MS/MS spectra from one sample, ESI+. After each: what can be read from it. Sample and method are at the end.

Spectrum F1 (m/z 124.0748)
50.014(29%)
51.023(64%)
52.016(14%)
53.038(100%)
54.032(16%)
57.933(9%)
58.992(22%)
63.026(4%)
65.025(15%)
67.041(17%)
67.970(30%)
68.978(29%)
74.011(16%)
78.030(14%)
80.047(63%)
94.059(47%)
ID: Ion formula C7H10NO+; adduct and structure open. This scan alone may not settle the call. Some main peaks are unassigned, so the spectrum may be mixed. It comes off at 0.7 min.

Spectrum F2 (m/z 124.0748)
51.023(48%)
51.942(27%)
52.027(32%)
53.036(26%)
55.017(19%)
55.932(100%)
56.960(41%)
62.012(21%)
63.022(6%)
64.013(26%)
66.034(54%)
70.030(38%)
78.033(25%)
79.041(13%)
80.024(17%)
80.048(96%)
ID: Mass differences fit C2H6O to 78.033. Assigned ions: 80.048 C5H6N+, 66.034 C4H4N+, 51.023 C4H3+. Ion C7H10NO+, likely [M+H]+ of C7H9NO; structure open. Confidence 0.75. It comes off at 0.7 min.

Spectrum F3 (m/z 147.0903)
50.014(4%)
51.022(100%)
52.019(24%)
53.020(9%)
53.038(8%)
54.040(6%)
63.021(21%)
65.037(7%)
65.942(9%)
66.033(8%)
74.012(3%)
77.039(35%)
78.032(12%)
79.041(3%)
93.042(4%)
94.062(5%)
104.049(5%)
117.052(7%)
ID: Tentatively Dimethylbenzimidazole, Cc1cc2nc[nH]c2cc1C (C9H10N2, [M+H]+). Confidence 0.50. It comes off at 0.8 min.
Possible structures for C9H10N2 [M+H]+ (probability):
- Dimethylbenzimidazole, Cc1cc2nc[nH]c2cc1C (50%)
- 1,3-Dimethylpyrrolo[1,2-a]pyrazine, Cc1cn2cccc2c(C)n1 (6%)
- 3,4-Dimethylpyrrolo[1,2-a]pyrazine, Cc1ncc2cccn2c1C (5%)
- none of these (39%)

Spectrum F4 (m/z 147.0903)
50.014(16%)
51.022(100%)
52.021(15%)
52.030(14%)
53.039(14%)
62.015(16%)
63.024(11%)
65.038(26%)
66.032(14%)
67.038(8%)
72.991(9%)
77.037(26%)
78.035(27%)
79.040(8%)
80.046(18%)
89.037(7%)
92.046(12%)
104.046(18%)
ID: Main product ions: 78.035 C5H4N+, 77.037 C6H5+, 65.038 C5H5+, 51.022 C4H3+. Tentatively Dimethylbenzimidazole, Cc1cc2nc[nH]c2cc1C (C9H10N2, [M+H]+). Confidence 0.51. It comes off at 0.8 min.
Possible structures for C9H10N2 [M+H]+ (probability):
- Dimethylbenzimidazole, Cc1cc2nc[nH]c2cc1C (51%)
- 1,3-Dimethylpyrrolo[1,2-a]pyrazine, Cc1cn2cccc2c(C)n1 (6%)
- 3,4-Dimethylpyrrolo[1,2-a]pyrazine, Cc1ncc2cccn2c1C (5%)
- none of these (38%)

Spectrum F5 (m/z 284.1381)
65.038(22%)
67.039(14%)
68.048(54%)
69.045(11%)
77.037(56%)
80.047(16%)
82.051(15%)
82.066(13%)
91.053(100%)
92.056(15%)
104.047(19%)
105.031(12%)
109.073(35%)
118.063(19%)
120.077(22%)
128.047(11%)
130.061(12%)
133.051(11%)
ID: Ion C16H18N3O2+, likely [M+H]+ of C16H17N3O2; structure open. Confidence 0.78. It comes off at 0.8 min.

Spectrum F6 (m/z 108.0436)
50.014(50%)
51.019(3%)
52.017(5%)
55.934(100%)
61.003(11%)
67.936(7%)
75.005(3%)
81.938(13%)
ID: Tentative composition C6H6NO+. This scan alone may not settle the call. Some main peaks are unassigned, so the spectrum may be mixed. It comes off at 0.8 min.

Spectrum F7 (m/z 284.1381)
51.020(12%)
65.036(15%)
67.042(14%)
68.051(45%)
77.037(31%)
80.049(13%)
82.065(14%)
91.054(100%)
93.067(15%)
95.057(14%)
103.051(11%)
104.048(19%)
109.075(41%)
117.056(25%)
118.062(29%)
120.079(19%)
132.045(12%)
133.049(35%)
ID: Ion C16H18N3O2+, likely [M+H]+ of C16H17N3O2; structure open. Confidence 0.78. It comes off at 0.8 min.

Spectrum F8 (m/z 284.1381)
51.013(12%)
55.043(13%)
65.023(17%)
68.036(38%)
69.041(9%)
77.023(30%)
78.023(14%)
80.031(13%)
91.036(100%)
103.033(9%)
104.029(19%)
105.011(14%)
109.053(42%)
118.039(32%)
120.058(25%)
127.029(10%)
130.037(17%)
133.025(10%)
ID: Ion C16H18N3O2+, likely [M+H]+ of C16H17N3O2; structure open. This scan alone may not settle the call. Confidence 0.75. It comes off at 0.9 min.

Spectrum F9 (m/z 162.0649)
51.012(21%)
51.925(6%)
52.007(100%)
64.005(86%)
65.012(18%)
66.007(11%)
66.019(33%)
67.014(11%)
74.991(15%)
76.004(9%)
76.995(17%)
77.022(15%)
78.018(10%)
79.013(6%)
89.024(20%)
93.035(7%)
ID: Ion formula C8H8N3O+; adduct and structure open. This scan alone may not settle the call. Some main peaks are unassigned, so the spectrum may be mixed. It comes off at 0.9 min.

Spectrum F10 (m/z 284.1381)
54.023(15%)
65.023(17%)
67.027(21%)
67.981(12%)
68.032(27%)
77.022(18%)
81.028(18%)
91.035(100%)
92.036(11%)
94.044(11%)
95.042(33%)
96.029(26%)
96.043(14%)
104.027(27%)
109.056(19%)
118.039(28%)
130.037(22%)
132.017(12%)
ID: Tentative composition C16H18N3O2+. This scan alone may not settle the call. Some main peaks are unassigned, so the spectrum may be mixed. It comes off at 0.9 min.

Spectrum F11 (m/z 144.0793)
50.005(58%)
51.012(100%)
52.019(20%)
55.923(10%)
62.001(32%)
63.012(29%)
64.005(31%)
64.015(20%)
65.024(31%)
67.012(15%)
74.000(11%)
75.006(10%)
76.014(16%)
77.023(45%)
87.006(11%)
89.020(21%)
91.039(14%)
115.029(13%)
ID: Tentative composition C10H10N+. This scan alone may not settle the call. Some main peaks are unassigned, so the spectrum may be mixed. It comes off at 0.9 min.

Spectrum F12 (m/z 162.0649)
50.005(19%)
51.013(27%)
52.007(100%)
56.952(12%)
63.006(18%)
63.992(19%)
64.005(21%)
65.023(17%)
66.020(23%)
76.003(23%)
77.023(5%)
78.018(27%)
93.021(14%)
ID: Ion formula C8H8N3O+; adduct and structure open. This scan alone may not settle the call. Some main peaks are unassigned, so the spectrum may be mixed. It comes off at 0.9 min.

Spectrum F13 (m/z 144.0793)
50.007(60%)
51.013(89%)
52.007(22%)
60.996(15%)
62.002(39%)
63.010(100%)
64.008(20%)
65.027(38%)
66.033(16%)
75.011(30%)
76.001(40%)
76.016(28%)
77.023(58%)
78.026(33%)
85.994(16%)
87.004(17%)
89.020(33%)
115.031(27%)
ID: Ion formula C10H10N+; adduct and structure open. This scan alone may not settle the call. Some main peaks are unassigned, so the spectrum may be mixed. It comes off at 0.9 min.

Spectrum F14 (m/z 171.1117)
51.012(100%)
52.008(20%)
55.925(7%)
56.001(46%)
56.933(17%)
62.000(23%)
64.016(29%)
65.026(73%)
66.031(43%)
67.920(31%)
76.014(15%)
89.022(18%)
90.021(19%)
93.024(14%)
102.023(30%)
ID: Tentative composition C8H15N2O2+. This scan alone may not settle the call. Some main peaks are unassigned, so the spectrum may be mixed. It comes off at 0.9 min.

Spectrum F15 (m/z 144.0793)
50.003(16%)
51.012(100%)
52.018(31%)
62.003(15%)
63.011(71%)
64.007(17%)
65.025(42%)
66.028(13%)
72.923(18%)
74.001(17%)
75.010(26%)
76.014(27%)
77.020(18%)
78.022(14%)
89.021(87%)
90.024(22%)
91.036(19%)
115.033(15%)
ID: Tentative composition C10H10N+. This scan alone may not settle the call. Some main peaks are unassigned, so the spectrum may be mixed. It comes off at 0.9 min.

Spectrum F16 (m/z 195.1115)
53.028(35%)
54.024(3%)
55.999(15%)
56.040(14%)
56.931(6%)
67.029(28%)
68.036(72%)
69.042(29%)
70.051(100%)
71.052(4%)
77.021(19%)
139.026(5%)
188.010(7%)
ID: Tentative composition C10H15N2O2+. Confidence 0.53. It comes off at 0.9 min.

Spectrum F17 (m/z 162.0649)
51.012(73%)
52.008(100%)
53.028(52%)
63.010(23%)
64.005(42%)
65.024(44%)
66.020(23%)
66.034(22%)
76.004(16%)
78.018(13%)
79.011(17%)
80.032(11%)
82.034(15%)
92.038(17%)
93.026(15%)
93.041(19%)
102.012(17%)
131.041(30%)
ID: Tentative composition C8H8N3O+. This scan alone may not settle the call. Some main peaks are unassigned, so the spectrum may be mixed. It comes off at 0.9 min.

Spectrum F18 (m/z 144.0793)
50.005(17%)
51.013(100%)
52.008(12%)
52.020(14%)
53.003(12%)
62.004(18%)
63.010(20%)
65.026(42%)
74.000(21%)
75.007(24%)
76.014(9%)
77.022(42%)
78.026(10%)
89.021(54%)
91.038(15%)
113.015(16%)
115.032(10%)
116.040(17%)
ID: Tentative composition C10H10N+. This scan alone may not settle the call. Some main peaks are unassigned, so the spectrum may be mixed. It comes off at 0.9 min.

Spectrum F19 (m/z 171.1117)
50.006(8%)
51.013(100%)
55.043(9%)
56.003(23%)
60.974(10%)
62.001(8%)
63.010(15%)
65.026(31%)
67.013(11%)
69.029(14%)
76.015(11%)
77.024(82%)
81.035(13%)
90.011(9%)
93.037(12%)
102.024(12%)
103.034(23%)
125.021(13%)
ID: Tentative composition C8H15N2O2+. This scan alone may not settle the call. Some main peaks are unassigned, so the spectrum may be mixed. It comes off at 0.9 min.

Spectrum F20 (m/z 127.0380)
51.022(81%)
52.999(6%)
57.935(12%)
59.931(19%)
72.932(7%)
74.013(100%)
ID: Ion formula C6H7O3+; adduct and structure open. This scan alone may not settle the call. Some main peaks are unassigned, so the spectrum may be mixed. It comes off at 1.0 min.

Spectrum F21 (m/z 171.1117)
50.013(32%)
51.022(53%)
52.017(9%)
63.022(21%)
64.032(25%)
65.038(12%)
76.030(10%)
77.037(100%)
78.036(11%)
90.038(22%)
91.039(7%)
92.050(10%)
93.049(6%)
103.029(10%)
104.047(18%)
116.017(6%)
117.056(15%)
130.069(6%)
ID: Ion C8H15N2O2+, likely [M+H]+ of C8H14N2O2; structure open. This scan alone may not settle the call. Confidence 0.75. It comes off at 1.0 min.

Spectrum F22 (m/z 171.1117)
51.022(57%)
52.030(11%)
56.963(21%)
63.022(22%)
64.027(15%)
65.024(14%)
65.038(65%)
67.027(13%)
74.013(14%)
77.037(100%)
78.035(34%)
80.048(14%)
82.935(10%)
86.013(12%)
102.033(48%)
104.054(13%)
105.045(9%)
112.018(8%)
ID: Mass differences fit C3H9NO2 to 80.048. Fragment formulas: 80.048 C5H6N+, 78.035 C5H4N+, 77.037 C6H5+, 65.038 C5H5+, 63.022 C5H3+, 51.022 C4H3+. Ion C8H15N2O2+, likely [M+H]+ of C8H14N2O2; structure open. Confidence 0.82. It comes off at 1.0 min.

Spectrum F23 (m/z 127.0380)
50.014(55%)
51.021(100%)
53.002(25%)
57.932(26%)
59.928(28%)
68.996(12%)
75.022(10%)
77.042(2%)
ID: Tentative composition C6H7O3+. Some main peaks are unassigned, so the spectrum may be mixed. It comes off at 1.0 min.

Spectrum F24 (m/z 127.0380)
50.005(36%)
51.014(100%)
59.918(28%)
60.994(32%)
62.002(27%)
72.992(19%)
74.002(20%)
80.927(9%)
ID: Tentative composition C6H7O3+. Some main peaks are unassigned, so the spectrum may be mixed. It comes off at 1.0 min.

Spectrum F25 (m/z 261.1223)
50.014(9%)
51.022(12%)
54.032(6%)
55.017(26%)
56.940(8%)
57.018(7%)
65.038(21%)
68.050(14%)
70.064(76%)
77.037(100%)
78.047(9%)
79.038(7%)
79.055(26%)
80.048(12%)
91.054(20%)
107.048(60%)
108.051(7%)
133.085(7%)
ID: [M+H]+ of C14H16N2O3; probably cyclo(tyrosyl-prolyl), O=C1NC(Cc2ccc(O)cc2)C(=O)N2CCCC12 or a near isomer. Likely class: Carboxylic acids and derivatives. Confidence 0.89. It comes off at 1.0 min.
Possible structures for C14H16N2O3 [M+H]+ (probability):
- cyclo(tyrosyl-prolyl), O=C1NC(Cc2ccc(O)cc2)C(=O)N2CCCC12 (89%)
- none of these (11%)

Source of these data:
Sample origin: Antarctic bacteria
Instrument: Agilent QTOF
Medium: M2
Study: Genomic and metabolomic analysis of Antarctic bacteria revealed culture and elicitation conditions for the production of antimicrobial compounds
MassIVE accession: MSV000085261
